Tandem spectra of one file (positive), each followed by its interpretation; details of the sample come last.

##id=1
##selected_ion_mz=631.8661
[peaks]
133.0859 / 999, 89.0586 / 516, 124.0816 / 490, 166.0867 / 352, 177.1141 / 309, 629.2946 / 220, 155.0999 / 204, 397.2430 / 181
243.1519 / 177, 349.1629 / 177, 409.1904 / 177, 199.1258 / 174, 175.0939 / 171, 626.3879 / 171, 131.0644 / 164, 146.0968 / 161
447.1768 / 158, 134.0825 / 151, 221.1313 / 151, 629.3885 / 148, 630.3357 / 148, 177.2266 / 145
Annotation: By mass alone: 166.0867 C9H12NO2+, 146.0968 C10H12N+, 133.0859 C6H13O3+. Commonly read as 133.0859 (polyethylene glycol unit), though other structures fit. Formula: undetermined. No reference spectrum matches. Retention 244 s.

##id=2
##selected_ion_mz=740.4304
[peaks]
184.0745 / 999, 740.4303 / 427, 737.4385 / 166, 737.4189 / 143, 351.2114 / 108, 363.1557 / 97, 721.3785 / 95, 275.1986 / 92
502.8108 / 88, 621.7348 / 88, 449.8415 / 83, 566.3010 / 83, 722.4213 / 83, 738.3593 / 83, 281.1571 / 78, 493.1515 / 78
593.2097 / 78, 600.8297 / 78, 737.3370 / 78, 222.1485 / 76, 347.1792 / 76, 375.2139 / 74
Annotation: Formula: undetermined. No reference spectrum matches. Retention 245 s.

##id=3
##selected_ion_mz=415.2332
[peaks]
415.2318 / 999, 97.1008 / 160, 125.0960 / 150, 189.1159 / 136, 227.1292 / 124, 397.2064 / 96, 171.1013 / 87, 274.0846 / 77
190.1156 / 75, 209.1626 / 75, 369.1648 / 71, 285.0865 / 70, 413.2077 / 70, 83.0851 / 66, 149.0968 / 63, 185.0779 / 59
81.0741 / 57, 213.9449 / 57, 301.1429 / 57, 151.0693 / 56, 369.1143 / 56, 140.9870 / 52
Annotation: Ion formula probably C21H35O8+. A better scan would help confirm this. Retention 247 s.

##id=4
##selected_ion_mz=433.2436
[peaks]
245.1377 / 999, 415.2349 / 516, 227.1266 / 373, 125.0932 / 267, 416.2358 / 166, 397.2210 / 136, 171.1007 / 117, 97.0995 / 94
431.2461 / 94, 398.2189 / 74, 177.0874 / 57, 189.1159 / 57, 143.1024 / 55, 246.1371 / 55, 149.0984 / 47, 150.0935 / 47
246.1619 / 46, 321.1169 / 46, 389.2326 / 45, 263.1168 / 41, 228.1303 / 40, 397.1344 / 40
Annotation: Losses from the precursor: 2 H2O to 397.2210. Ion formula probably C21H37O9+. A better scan would help confirm this. Retention 247 s.

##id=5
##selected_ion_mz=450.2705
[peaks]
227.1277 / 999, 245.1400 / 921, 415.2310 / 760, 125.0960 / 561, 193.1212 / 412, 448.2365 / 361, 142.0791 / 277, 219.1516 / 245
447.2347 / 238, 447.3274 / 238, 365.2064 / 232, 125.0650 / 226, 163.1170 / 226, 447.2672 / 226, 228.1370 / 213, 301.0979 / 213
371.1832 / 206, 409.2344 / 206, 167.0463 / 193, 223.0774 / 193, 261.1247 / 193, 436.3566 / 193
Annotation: Ion formula C21H40NO9+; adduct and structure open. A better scan would help confirm this. Retention 250 s.

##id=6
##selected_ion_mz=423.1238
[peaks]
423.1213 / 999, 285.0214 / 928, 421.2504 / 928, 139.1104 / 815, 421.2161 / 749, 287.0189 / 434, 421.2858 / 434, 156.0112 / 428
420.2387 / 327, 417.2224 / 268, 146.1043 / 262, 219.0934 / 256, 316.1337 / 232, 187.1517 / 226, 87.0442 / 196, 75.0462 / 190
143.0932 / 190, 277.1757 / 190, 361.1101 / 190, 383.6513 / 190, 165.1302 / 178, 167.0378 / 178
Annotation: By mass alone: 87.0442 C4H7O2+. Formula: undetermined. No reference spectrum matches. Retention 252 s.

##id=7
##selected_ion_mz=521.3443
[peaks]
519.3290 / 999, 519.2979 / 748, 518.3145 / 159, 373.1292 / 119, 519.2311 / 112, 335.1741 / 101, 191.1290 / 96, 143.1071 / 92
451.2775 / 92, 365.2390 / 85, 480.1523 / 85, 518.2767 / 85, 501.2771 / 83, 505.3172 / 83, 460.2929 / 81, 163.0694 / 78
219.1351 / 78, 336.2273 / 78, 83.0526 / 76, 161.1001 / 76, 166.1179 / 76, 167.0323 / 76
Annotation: Ion formula probably C30H49O7+. A better scan would help confirm this. Retention 255 s.

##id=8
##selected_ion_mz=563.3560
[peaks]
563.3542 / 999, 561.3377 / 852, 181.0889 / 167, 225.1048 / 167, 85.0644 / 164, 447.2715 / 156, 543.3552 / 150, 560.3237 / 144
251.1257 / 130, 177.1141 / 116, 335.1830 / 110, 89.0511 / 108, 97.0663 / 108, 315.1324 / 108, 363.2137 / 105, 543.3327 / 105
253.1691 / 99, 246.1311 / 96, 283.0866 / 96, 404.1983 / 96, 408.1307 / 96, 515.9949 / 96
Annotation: Ion formula probably C30H52NaO8+. A better scan would help confirm this. Retention 258 s.

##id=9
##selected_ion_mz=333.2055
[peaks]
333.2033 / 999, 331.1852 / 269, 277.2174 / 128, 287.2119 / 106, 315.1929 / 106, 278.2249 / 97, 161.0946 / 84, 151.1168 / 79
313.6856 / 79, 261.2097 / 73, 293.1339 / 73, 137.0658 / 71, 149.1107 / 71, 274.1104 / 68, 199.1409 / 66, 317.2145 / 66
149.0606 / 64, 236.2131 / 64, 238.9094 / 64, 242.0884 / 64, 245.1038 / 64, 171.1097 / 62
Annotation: Formula: undetermined. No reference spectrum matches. Retention 267 s.

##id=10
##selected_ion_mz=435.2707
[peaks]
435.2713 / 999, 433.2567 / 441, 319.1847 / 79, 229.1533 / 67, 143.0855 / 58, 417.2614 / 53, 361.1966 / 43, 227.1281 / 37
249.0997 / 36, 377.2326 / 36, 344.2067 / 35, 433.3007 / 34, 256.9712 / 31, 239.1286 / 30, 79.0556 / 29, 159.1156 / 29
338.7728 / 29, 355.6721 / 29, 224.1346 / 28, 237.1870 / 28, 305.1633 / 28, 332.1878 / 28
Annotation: Ion formula probably C23H40NaO6+. A better scan would help confirm this. Retention 267 s.

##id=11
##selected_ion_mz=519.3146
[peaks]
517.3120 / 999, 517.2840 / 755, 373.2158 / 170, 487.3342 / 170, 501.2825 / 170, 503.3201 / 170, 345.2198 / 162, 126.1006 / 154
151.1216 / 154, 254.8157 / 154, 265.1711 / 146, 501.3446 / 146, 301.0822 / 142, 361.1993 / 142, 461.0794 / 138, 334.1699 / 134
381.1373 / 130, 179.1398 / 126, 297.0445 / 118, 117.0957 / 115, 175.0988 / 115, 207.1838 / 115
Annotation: Formula: undetermined. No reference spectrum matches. Retention 269 s.

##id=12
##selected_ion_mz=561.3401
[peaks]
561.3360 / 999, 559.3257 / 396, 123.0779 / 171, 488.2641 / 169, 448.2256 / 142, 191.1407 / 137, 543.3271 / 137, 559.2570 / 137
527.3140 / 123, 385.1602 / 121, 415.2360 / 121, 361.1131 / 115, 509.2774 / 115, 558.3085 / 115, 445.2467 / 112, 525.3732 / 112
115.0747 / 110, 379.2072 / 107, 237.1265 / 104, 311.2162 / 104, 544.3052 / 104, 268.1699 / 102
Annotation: Losses from the precursor: H2O to 543.3271. Ion formula probably C30H50NaO8+. Retention 269 s.

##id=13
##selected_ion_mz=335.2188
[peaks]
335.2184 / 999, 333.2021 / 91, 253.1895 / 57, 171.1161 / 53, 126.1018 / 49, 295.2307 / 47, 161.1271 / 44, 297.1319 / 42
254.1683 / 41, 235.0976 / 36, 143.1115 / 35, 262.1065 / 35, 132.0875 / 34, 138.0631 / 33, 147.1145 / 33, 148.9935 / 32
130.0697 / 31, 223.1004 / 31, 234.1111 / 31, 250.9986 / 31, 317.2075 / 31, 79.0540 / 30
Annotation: Losses from the precursor: H2O to 317.2075. Ion formula probably C18H32NaO4+. Retention 270 s.

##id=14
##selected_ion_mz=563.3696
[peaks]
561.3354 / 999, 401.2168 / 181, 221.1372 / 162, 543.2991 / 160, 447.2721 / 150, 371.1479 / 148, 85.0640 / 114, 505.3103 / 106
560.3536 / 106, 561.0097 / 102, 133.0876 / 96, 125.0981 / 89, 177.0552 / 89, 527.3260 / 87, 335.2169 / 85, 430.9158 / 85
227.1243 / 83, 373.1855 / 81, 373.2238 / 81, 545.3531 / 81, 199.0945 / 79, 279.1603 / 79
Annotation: Formula: undetermined. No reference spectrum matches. Retention 273 s.

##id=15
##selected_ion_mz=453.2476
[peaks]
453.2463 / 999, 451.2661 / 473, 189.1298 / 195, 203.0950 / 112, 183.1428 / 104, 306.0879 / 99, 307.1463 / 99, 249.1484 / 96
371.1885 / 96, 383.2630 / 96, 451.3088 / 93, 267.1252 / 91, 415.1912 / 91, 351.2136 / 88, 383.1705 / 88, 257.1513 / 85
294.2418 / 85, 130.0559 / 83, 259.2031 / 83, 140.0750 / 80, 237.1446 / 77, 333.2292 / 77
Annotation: Ion formula probably C24H37O8+. Another ion of the same compound would help confirm this. Retention 274 s.

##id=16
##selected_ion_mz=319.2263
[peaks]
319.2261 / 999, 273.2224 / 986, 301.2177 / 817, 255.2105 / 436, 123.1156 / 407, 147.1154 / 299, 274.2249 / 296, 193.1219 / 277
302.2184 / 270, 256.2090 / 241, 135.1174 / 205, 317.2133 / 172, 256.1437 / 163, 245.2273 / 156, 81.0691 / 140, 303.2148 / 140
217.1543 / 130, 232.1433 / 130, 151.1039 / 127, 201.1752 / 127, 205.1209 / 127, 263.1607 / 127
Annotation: Losses from the precursor: CH2O2 + H2O to 255.2105. Ion formula C20H31O3+; adduct and structure open. Retention 276 s.

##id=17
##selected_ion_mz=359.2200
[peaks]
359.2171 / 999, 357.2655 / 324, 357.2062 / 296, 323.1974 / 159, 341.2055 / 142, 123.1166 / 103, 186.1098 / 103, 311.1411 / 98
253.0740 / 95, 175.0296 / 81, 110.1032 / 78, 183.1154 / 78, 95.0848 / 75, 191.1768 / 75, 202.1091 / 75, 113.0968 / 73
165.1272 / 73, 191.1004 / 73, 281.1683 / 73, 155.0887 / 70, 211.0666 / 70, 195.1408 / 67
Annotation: Losses from the precursor: 2 H2O to 323.1974. By mass alone: 165.1272 C11H17O+, 123.1166 C9H15+, 95.0848 C7H11+. Formula: undetermined. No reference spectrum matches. Retention 277 s.

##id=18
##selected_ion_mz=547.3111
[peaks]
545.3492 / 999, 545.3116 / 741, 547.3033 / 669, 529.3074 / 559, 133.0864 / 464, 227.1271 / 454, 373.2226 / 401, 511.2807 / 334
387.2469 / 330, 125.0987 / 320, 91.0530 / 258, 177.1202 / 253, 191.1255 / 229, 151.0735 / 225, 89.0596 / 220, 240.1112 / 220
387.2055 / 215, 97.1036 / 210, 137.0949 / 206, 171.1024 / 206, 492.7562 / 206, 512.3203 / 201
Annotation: By mass alone: 133.0864 C6H13O3+, 89.0596 C4H9O2+. Commonly read as 133.0864 (polyethylene glycol unit), 89.0596 (polyethylene glycol unit), though other structures fit. Formula: undetermined. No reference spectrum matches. Retention 277 s.

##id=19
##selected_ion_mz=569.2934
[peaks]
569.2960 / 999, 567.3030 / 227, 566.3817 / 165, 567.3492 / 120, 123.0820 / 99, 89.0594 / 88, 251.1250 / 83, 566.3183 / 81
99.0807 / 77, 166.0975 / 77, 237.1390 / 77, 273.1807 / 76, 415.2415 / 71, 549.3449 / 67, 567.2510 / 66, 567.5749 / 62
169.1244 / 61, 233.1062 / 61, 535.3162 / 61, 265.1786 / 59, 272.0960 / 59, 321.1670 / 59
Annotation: By mass alone: 99.0807 C6H11O+, 89.0594 C4H9O2+. Commonly read as 89.0594 (polyethylene glycol unit), though other structures fit. Formula: undetermined. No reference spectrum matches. Retention 277 s.

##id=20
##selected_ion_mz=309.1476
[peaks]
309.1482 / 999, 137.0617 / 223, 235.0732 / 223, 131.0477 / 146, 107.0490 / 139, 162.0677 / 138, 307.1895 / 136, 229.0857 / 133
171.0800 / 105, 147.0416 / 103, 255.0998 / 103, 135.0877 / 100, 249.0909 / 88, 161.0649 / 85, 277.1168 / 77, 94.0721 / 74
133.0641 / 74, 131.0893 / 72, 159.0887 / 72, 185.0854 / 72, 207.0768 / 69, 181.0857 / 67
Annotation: Ion formula C20H21O3+; adduct and structure open. A better scan would help confirm this. Retention 278 s.

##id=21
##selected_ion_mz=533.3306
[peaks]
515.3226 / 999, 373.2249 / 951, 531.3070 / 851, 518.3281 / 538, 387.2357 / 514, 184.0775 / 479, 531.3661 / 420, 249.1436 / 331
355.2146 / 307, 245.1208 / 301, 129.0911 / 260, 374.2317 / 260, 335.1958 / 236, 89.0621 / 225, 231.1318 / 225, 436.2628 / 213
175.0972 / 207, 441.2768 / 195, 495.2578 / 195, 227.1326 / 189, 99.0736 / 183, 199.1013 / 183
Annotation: Ion formula probably C27H49O10+. A better scan would help confirm this. Retention 280 s.

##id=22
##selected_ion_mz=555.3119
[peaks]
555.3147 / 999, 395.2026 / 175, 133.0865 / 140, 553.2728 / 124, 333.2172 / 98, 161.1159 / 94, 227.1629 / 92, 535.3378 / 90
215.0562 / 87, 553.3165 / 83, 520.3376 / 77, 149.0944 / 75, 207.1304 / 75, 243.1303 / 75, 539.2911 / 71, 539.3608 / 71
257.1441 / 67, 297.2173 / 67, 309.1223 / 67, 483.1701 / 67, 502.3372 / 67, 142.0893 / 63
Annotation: Ion formula probably C27H48NaO10+. Another ion of the same compound would help confirm this. Retention 281 s.
